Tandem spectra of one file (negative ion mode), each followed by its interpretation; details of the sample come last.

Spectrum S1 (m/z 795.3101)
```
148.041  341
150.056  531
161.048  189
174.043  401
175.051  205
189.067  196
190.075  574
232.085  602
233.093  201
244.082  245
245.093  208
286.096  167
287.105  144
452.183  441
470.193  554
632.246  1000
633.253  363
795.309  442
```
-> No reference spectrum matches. Formula: undetermined. Collision energy 27.5.

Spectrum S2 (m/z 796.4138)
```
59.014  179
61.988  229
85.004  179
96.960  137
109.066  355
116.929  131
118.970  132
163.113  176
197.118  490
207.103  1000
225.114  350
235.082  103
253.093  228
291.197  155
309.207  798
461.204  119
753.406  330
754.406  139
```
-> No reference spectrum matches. Formula: undetermined. Small ions: 163.113 C11H15O-, 109.066 C7H9O-, 59.014 C2H3O2-. Collision energy 27.5.

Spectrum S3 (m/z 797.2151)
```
113.025  33
151.003  44
211.040  32
227.035  480 C13H7O4-
228.038  39
255.030  930
256.035  125
257.045  37
283.024  36
284.033  1000 C15H8O6-•
285.040  292
575.140  32
737.193  54 C33H37O19- loss of C2H4O2
797.215  441 C35H41O21- (precursor)
```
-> [M-H]- of C35H42O21; a weak lead is CC(=O)OC1C(C)OC(OCC2OC(Oc3c(-c4ccc(O)cc4)oc4cc(O)cc(O)c4c3=O)C(OC3OC(CO)C(O)C(O)C3O)C(O)C2O)C(O)C1O or something close to it. (p = 0.52). Collision energy 27.5.

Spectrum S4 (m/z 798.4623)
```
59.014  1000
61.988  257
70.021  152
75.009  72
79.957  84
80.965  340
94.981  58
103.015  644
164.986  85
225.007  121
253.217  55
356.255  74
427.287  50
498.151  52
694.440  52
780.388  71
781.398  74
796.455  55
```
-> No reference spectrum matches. Formula: undetermined. Small ions: 75.009 C2H3O3-, 59.014 C2H3O2-. Collision energy 27.5.

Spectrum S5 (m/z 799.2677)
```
59.014  48 C2H3O2-
71.014  34
113.024  68 C5H5O3-
119.050  970 C8H7O-
120.054  55
121.030  1000 C7H5O2-
122.033  34
145.029  85 C9H5O2-
163.040  798 C9H7O3-
164.043  46
181.051  264 C9H9O4-
223.061  77 C11H11O5-
235.061  136 C12H11O5-
253.072  94 C12H13O6-
265.072  102 C13H13O6-
283.083  113 C13H15O7-
325.093  113 C15H17O8-
343.103  57 C15H19O9-
```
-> Best ion formula, uncertain: C36H47O20-. (p = 0.84). Collision energy 27.5.

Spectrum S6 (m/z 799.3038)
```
59.014  1000 C2H3O2-
71.014  243 C3H3O2-
73.030  226 C3H5O2-
83.014  69 C4H3O2-
85.030  41 C4H5O2-
89.024  48 C3H5O3-
101.025  229 C4H5O3-
113.025  104 C5H5O3-
119.035  35
145.030  66 C9H5O2-
149.045  64 C5H9O5-
161.046  136 C6H9O5-
187.041  34
203.056  42 C8H11O6-
221.066  62 C8H13O7-
429.213  49 C21H33O9-
```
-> Best ion formula, uncertain: C37H51O19-. (p = 0.66). Collision energy 27.5.

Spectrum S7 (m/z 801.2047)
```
61.988  128
227.035  642 C13H7O4-
229.051  101 C13H9O4-
255.030  947
256.036  129
257.046  88 C14H9O5-
283.025  84
284.033  760 C15H8O6-•
285.040  1000 C15H9O6-
286.043  81
299.055  97
471.130  51 C24H23O10-
665.151  52 C33H29O15- loss of C8H8O2
771.193  390 C40H35O16- loss of CH2O
772.196  118
783.194  303 C41H35O16- loss of H2O
784.200  79
801.204  88 C41H37O17- (precursor)
```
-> Best ion formula, uncertain: C41H37O17-. (p = 0.57). Collision energy 27.5.

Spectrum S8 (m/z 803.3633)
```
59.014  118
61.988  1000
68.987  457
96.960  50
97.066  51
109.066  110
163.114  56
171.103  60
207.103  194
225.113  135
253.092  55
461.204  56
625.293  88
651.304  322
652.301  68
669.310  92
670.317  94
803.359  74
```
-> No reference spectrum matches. Formula: undetermined. Small ions: 171.103 C9H15O3-, 163.114 C11H15O-, 109.066 C7H9O-, 97.066 C6H9O-, 59.014 C2H3O2-. Collision energy 27.5.

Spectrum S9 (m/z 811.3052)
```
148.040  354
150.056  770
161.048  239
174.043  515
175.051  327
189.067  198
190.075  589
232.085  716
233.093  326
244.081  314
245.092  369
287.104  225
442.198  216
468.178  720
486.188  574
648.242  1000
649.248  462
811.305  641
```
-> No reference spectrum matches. Formula: undetermined. Collision energy 27.5.

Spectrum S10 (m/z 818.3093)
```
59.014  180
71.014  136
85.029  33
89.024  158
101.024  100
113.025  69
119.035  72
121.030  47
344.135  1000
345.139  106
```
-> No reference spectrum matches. Formula: undetermined. Small ions: 113.025 C5H5O3-, 101.024 C4H5O3-, 89.024 C3H5O3-, 71.014 C3H3O2-, 59.014 C2H3O2-. Commonly read as 89.024 (lactate), though other structures fit. Collision energy 27.5.

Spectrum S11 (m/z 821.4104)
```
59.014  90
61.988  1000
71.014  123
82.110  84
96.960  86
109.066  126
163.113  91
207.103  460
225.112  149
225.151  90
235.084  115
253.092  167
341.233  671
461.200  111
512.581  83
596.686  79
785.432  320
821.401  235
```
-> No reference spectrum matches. Formula: undetermined. Small ions: 163.113 C11H15O-, 109.066 C7H9O-, 71.014 C3H3O2-, 59.014 C2H3O2-. Collision energy 27.5.

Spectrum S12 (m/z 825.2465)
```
59.014  598 C2H3O2-
71.014  455 C3H3O2-
73.030  626 C3H5O2-
83.014  152 C4H3O2-
85.030  98 C4H5O2-
101.025  353 C4H5O3-
113.025  206 C5H5O3-
117.035  61 C8H5O-
119.050  84 C8H7O-
121.030  1000 C7H5O2-
135.045  349 C8H7O2-
145.030  224 C9H5O2-
147.045  81 C9H7O2-
163.040  285 C9H7O3-
165.056  71 C9H9O3-
187.040  63 C11H7O3-
203.056  86 C8H11O6-
325.093  90 C15H17O8-
```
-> Best ion formula, uncertain: C37H45O21-. (p = 0.60). Collision energy 27.5.

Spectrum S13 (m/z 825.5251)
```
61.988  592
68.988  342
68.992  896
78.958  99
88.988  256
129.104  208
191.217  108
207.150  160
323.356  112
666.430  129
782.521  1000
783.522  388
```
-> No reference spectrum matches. Formula: undetermined. Losses from the precursor: HNCO to 782.521. Small ions: 129.104 C6H13N2O-. Collision energy 27.5.

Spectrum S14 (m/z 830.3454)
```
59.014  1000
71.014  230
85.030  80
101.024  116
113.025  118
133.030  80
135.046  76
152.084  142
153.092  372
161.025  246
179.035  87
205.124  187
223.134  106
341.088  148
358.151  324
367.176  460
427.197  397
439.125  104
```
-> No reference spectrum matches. Formula: undetermined. Small ions: 113.025 C5H5O3-, 101.024 C4H5O3-, 85.030 C4H5O2-, 71.014 C3H3O2-, 59.014 C2H3O2-. Collision energy 27.5.

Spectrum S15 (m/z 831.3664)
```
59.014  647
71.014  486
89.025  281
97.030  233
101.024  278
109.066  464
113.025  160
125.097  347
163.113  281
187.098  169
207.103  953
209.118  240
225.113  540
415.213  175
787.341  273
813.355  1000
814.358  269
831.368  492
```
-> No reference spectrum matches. Formula: undetermined. Small ions: 163.113 C11H15O-, 125.097 C8H13O-, 113.025 C5H5O3-, 109.066 C7H9O-, 101.024 C4H5O3-, 97.030 C5H5O2-, 89.025 C3H5O3-, 71.014 C3H3O2-, 59.014 C2H3O2-. Commonly read as 113.025 (hexuronic acid or hexose fragment), 89.025 (lactate), though other structures fit. Collision energy 27.5.

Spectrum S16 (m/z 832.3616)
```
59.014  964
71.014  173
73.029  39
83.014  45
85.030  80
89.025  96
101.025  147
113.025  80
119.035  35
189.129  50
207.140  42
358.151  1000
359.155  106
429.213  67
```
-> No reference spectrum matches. Formula: undetermined. Small ions: 113.025 C5H5O3-, 101.025 C4H5O3-, 89.025 C3H5O3-, 85.030 C4H5O2-, 71.014 C3H3O2-, 59.014 C2H3O2-. Collision energy 27.5.

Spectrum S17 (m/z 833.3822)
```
59.014  257 C2H3O2-
71.014  208 C3H3O2-
83.050  93 C5H7O-
89.025  171 C3H5O3-
97.030  96 C5H5O2-
101.024  132 C4H5O3-
109.066  228 C7H9O-
113.025  71 C5H5O3-
163.113  175 C11H15O-
207.103  634 C12H15O3-
209.118  1000 C12H17O3-
225.113  303 C12H17O4-
227.129  123 C12H19O4-
397.136  217 C15H25O12-
415.145  77 C15H27O13-
797.362  102 C39H57O17- loss of 2 H2O
815.372  179 C39H59O18- loss of H2O
833.381  277 C39H61O19- (precursor)
```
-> Best ion formula, uncertain: C39H61O19-. (p = 0.56). Collision energy 27.5.

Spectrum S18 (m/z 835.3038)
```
71.014  52 C3H3O2-
117.035  224 C8H5O-
119.050  787 C8H7O-
121.030  68 C7H5O2-
145.030  328 C9H5O2-
163.040  1000 C9H7O3-
164.044  50
211.077  35
409.151  310 C20H25O9-
410.154  38
425.146  921 C20H25O10-
426.149  111
```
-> Best ion formula, uncertain: C40H51O19-. (p = 0.75). Collision energy 27.5.

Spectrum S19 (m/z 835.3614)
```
59.014  1000 C2H3O2-
71.014  105 C3H3O2-
73.030  32
85.030  52 C4H5O2-
101.025  72 C4H5O3-
113.025  48 C5H5O3-
161.046  43 C6H9O5-
331.176  122 C16H27O7-
373.187  113 C18H29O8-
```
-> Best ion formula, uncertain: C38H59O20-. (p = 0.57). Collision energy 27.5.

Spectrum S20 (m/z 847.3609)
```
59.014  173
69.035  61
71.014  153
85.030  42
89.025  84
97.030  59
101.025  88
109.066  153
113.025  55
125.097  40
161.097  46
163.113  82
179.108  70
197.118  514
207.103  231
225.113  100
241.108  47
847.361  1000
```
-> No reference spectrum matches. Formula: undetermined. Small ions: 163.113 C11H15O-, 125.097 C8H13O-, 113.025 C5H5O3-, 109.066 C7H9O-, 101.025 C4H5O3-, 97.030 C5H5O2-, 89.025 C3H5O3-, 85.030 C4H5O2-, 71.014 C3H3O2-, 69.035 C4H5O-, 59.014 C2H3O2-. Commonly read as 89.025 (lactate), though other structures fit. Collision energy 27.5.

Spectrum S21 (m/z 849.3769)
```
59.014  211 C2H3O2-
69.020  158
69.035  57 C4H5O-
71.014  212 C3H3O2-
85.030  64 C4H5O2-
87.009  59 C3H3O3-
89.025  129 C3H5O3-
101.024  166 C4H5O3-
113.025  96 C5H5O3-
163.113  62 C11H15O-
171.103  57 C9H15O3-
197.118  619 C11H17O3-
198.122  51
207.103  78 C12H15O3-
209.119  431 C12H17O3-
225.114  68 C12H17O4-
227.129  46 C12H19O4-
849.378  1000 C39H61O20- (precursor)
```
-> Best ion formula, uncertain: C39H61O20-. (p = 0.77). Collision energy 27.5.

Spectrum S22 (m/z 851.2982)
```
71.014  491 C3H3O2-
99.045  82 C5H7O2-
101.024  95 C4H5O3-
115.004  381 C4H3O4-
119.050  276 C8H7O-
145.030  154 C9H5O2-
161.046  109 C6H9O5-
163.040  327 C9H7O3-
210.069  115 C14H10O2-•
211.076  1000 C14H11O2-
212.080  66
265.087  103 C17H13O3-
279.108  404 C11H19O8-
359.098  92 C15H19O10-
377.109  475 C15H21O11-
425.145  350 C20H25O10-
571.183  69 C29H31O12-
589.193  76 C29H33O13-
```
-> Best ion formula, uncertain: C40H51O20-. (p = 0.84). Collision energy 27.5.

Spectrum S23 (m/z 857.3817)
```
71.014  813 C3H3O2-
73.030  888 C3H5O2-
83.014  296 C4H3O2-
85.030  183 C4H5O2-
89.024  161 C3H5O3-
101.025  1000 C4H5O3-
113.025  500 C5H5O3-
119.035  72 C4H7O4-
131.035  128 C5H7O4-
133.029  141 C8H5O2-
135.045  114 C8H7O2-
143.034  62 C6H7O4-
149.046  249 C5H9O5-
161.024  203 C9H5O3-
161.046  372 C6H9O5-
179.035  111 C9H7O4-
221.067  176 C8H13O7-
341.087  89
```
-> Best ion formula, uncertain: C41H61O19-. (p = 0.78). Collision energy 27.5.

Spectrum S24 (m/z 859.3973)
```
71.014  915 C3H3O2-
73.029  276 C3H5O2-
85.030  457 C4H5O2-
89.025  178 C3H5O3-
101.025  506 C4H5O3-
113.025  1000 C5H5O3-
119.050  253 C8H7O-
123.082  414 C8H11O-
145.030  418 C9H5O2-
161.046  390 C6H9O5-
163.040  190 C9H7O3-
163.113  325 C11H15O-
189.129  496 C13H17O-
207.139  696 C13H19O2-
211.076  320
387.202  190
429.213  896 C21H33O9-
697.222  210
```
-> Best ion formula, uncertain: C41H63O19-. (p = 0.83). Collision energy 27.5.

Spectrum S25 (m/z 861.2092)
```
74.025  38
85.030  51 C4H5O2-
113.025  92 C5H5O3-
129.019  68 C5H5O4-
145.029  41 C9H5O2-
151.004  72
178.999  41
211.077  170 C14H11O2-
243.029  65
245.093  100
255.030  166
271.025  357
272.029  45
300.028  722 C15H8O7-•
301.035  316
327.087  47
609.146  1000 C27H29O16-
610.149  161
```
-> C39H41O22-; most likely C38H40O20 as [M+HCOO]-. No structure assigned. Likely class: Flavonoids. (p = 0.72). Collision energy 27.5.

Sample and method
Organism listed for the study: Lygodium japonicum
MS platform: Q Exactive
Project: Reference metabolome of Lygodium japonicum, several tissues, redundant spectra removed
